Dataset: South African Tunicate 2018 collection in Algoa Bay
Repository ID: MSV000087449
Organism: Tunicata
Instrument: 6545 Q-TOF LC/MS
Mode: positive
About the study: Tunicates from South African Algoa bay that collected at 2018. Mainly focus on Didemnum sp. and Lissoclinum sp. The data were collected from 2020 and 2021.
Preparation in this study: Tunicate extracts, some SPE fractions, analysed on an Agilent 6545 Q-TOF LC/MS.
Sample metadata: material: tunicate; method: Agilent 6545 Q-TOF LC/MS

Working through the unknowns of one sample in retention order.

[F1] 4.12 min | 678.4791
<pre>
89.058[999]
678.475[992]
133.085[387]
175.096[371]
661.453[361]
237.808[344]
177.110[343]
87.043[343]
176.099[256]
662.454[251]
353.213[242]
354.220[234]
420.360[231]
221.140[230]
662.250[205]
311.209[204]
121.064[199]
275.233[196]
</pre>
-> Precursor loses NH3 to 661.453. Peaks explained: 661.453 C35H65O11+, 175.096 C8H15O4+, 87.043 C4H7O2+. Tentative composition C35H68NO11+.

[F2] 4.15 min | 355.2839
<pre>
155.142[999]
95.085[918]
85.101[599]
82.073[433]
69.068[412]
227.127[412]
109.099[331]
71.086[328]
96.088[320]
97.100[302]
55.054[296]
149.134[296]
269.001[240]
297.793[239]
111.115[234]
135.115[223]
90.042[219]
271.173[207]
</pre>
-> Tentative composition C21H39O4+.

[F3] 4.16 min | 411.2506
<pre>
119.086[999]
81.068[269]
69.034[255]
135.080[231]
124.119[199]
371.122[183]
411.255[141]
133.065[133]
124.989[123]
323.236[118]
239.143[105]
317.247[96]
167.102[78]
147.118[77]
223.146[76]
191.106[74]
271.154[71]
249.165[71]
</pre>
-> Main product ions: 135.080 C9H11O+, 133.065 C9H9O+, 119.086 C9H11+, 69.034 C4H5O+. Tentative composition C24H36NaO4+.

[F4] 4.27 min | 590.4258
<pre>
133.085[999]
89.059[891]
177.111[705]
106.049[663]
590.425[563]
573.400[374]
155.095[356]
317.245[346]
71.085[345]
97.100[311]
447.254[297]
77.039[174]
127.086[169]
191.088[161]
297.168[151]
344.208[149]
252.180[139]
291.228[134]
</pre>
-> Precursor loses NH3 to 573.400. Fragment formulas: 573.400 C31H57O9+, 297.168 C16H25O5+, 77.039 C6H5+, 71.085 C5H11+. Tentative composition C31H60NO9+.

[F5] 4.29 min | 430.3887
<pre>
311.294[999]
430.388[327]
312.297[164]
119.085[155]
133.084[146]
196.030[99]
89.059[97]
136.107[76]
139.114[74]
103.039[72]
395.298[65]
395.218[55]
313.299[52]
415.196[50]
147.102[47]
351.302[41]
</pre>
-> Fragment formulas: 311.294 C20H39O2+, 147.102 C7H15O3+, 119.085 C9H11+, 103.039 C4H7O3+. Tentative composition C25H52NO4+.

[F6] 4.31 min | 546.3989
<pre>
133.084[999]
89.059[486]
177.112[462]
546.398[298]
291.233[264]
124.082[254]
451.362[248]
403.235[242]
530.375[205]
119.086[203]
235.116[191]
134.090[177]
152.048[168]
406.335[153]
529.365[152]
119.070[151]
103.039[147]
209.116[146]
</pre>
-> Peaks explained: 451.362 C24H51O7+, 291.233 C19H31O2+. Likely formula C29H52O8 ([M+NH4]+, ion C29H56NO8+).

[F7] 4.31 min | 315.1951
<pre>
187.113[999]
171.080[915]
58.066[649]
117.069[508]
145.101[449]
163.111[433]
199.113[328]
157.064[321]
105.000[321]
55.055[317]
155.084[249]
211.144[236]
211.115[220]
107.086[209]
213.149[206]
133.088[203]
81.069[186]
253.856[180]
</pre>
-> Fragments: 171.080 C12H11O+, 163.111 C11H15O+, 145.101 C11H13+. The ion is C20H27O3+.

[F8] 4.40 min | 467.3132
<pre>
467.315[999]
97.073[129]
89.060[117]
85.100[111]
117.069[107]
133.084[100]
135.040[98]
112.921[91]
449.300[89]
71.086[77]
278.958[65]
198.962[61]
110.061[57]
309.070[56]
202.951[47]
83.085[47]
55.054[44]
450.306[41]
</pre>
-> Main product ions: 449.300 C23H46O6P+, 117.069 C9H9+, 89.060 C4H9O2+, 83.085 C6H11+, 71.086 C5H11+, 55.054 C4H7+. Likely formula C23H47O7P ([M+H]+, ion C23H48O7P+).

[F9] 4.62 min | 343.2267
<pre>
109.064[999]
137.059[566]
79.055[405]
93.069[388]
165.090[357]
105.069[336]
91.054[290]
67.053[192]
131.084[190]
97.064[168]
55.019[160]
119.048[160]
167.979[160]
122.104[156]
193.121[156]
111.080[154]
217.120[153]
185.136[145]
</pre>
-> Assigned ions: 137.059 C8H9O2+, 109.064 C7H9O+. Likely formula C22H30O3 ([M+H]+, ion C22H31O3+).
Candidates for C22H30O3 [M+H]+, with the chance of each: Trimegestone, CC(O)C(=O)C1(C)CCC2C3CCC4=CC(=O)CCC4=C3CCC21C: 0.23 | CC12CCC(=O)C=C1CCC1C2CCC2(C)C1CCC2(O)C#CCO: 0.10 | C#CCOC1(O)CCC2C3CCC4=CC(=O)CCC4(C)C3CCC21C: 0.08 | CC(C(=O)O)=C1CCC2C3CCC4=CC(=O)CCC4(C)C3CCC12C: 0.08 | something else: 0.51

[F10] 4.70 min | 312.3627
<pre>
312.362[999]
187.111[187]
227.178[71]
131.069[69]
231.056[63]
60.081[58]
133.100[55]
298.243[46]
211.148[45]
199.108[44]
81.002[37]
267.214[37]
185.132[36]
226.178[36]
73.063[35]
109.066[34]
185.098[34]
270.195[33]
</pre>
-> Tentative composition C21H46N+. A better scan would help confirm this.

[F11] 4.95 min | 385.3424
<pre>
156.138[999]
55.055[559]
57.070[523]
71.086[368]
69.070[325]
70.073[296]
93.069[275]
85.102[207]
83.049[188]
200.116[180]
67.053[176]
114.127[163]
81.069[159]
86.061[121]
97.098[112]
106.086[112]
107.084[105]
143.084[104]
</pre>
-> Tentative composition C22H45N2O3+. A better scan would help confirm this.

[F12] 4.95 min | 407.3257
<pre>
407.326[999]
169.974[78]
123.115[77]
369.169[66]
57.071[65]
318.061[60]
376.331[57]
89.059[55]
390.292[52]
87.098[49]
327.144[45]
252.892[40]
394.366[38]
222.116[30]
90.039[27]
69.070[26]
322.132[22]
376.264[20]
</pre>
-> The ion is C22H44N2NaO3+. This ion alone may not settle the call.

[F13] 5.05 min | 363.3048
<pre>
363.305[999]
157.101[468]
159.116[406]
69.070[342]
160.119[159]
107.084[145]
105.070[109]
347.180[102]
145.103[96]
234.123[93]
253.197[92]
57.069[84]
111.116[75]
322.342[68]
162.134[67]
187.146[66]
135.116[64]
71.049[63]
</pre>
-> Tentative composition C27H39+. A better scan would help confirm this.

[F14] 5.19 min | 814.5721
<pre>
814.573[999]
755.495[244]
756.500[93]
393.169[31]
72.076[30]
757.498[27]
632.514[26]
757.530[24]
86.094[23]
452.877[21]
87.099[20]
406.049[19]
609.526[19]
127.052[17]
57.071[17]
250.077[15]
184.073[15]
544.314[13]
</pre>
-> Precursor loses C3H9N to 755.495. Assigned ions: 755.495 C43H73NaO7P+, 609.526 C41H69O3+. Likely the lipid PC O-38:6 (C46H82NO7P, [M+Na]+).

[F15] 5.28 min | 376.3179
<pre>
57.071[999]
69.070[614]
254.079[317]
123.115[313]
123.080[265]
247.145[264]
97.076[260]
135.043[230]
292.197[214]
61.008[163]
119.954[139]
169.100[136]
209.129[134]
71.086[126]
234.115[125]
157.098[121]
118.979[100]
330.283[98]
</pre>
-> Low-mass fragments fit 169.100 C13H13+, 97.076 C5H9N2+, 71.086 C5H11+, 69.070 C5H9+. Formula: undetermined. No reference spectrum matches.

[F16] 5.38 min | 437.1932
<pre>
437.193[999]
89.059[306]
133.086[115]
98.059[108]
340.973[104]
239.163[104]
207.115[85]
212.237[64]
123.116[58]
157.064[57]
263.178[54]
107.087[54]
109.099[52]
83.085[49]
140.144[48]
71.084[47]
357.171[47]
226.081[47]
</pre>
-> Assigned ions: 357.171 C21H25O5+, 263.178 C20H23+, 239.163 C14H23O3+, 157.064 C11H9O+, 123.116 C9H15+, 83.085 C6H11+. Tentative composition C24H30NaO6+.

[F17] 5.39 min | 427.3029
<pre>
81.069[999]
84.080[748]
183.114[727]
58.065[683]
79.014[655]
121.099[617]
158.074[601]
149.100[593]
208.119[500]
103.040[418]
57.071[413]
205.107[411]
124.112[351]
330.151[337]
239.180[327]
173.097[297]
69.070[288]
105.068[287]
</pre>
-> Low-mass fragments fit 124.112 C8H14N+, 103.040 C4H7O3+, 84.080 C5H10N+, 58.065 C3H8N+, 57.071 C4H9+. Formula: undetermined. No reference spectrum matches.

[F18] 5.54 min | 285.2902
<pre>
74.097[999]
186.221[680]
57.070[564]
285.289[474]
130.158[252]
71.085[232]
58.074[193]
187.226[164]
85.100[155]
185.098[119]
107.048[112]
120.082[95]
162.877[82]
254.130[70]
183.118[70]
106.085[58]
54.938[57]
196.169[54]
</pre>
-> The ion is C17H37N2O+. A better scan would help confirm this.

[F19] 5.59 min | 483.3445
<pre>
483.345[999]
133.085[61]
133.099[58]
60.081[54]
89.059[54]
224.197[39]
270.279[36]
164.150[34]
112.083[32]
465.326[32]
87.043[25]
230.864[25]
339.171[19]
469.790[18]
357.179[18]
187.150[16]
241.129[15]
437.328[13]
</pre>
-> Low-mass fragments fit 89.059 C4H9O2+, 87.043 C4H7O2+, 60.081 C3H10N+. Formula: undetermined. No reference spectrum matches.

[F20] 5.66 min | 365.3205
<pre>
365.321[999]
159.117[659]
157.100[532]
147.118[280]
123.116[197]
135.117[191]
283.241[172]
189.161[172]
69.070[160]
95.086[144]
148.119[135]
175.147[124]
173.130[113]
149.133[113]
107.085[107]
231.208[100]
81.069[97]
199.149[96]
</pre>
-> Fragment formulas: 159.117 C12H15+, 157.100 C12H13+, 135.117 C10H15+, 123.116 C9H15+. Tentative composition C27H41+.

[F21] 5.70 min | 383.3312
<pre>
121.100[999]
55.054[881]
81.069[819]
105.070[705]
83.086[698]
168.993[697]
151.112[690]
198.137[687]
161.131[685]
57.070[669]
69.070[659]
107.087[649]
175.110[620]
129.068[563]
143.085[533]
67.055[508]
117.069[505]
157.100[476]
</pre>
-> Assigned ions: 105.070 C8H9+, 83.086 C6H11+, 55.054 C4H7+. The ion is C27H43O+.

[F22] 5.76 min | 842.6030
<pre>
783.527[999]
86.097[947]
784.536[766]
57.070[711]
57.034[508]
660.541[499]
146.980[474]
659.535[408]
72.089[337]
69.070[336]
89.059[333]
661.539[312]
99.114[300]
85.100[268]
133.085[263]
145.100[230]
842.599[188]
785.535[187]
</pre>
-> Precursor loses C3H9N to 783.527. Fragments: 783.527 C45H77NaO7P+, 86.097 C5H12N+, 85.100 C6H13+, 69.070 C5H9+, 57.070 C4H9+, 57.034 C3H5O+. Tentative composition C48H86NNaO7P+. Class: Glycerophospholipids.

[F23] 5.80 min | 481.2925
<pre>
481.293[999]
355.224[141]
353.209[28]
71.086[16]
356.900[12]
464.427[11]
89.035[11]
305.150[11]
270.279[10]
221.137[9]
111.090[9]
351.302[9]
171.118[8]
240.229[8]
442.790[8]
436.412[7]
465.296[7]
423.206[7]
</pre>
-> Low-mass fragments fit 171.118 C13H15+, 71.086 C5H11+. Formula: undetermined. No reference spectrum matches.

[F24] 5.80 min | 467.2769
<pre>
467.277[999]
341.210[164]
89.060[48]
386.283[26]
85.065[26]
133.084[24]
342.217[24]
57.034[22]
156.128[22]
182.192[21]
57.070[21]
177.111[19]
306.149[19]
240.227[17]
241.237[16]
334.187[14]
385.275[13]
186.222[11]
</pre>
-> Tentatively Acetildenafil, CCCc1nn(C)c2c(=O)nc(-c3cc(C(=O)CN4CCN(CC)CC4)ccc3OCC)[nH]c12 (C25H34N6O3, [M+H]+). A better scan would help confirm this.
Candidates for C25H34N6O3 [M+H]+, with the chance of each: Acetildenafil, CCCc1nn(C)c2c(=O)nc(-c3cc(C(=O)CN4CCN(CC)CC4)ccc3OCC)[nH]c12: 0.66 | something else: 0.34

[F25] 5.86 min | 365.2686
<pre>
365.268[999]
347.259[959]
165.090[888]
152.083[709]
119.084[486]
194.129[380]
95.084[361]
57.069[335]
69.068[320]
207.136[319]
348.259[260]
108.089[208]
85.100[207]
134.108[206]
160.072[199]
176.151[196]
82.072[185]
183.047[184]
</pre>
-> Precursor loses H2O to 347.259. Main product ions: 347.259 C22H35O3+, 165.090 C10H13O2+, 85.100 C6H13+, 57.069 C4H9+. The ion is C22H37O4+.
